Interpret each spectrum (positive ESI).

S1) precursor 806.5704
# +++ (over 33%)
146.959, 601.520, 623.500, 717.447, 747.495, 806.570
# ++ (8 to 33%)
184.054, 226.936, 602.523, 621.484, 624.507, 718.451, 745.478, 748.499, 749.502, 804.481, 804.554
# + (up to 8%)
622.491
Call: Ion formula probably C46H81NO8P+. RT = 9.2 min

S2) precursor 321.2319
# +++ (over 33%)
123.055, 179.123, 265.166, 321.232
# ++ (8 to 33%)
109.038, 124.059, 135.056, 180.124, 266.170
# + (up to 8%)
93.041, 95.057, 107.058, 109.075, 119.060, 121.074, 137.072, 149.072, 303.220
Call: Small ions: 119.060 C7H7N2+, 109.075 C6H9N2+. No confident formula. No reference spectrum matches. RT = 7.8 min

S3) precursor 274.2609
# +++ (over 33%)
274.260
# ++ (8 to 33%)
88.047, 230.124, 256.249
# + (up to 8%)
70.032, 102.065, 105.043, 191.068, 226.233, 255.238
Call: Precursor loses H2O to 256.249. Small ions: 102.065 C3H8N3O+. No confident formula. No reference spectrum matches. RT = 7.7 min

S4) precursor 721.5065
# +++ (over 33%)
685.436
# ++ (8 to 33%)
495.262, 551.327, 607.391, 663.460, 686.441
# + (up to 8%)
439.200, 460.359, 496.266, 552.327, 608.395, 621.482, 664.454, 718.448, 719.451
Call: Ion formula probably C44H70N2O4P+. This ion alone may not settle the call. Much of the strong signal is not assigned to this ion. RT = 8.5 min

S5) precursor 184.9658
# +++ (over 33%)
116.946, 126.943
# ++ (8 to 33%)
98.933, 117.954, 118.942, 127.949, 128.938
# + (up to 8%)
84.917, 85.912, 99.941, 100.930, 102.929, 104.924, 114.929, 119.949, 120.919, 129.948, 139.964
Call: Likely inorganic or metal-containing ion. Confidence 0.80. RT = 9.4 min

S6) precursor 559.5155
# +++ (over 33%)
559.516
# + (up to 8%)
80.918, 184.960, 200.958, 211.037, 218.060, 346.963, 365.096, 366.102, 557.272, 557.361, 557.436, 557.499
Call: Likely inorganic or metal-containing ion. A better scan would help confirm this. Confidence 0.78. RT = 8.6 min

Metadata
Organism listed for the study: Several mushrooms species
Mass spectrometer: impact HD
Sample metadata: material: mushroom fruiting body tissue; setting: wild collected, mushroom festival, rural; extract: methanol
Project: Mount Pisgah Mushrooms 2019 Samples
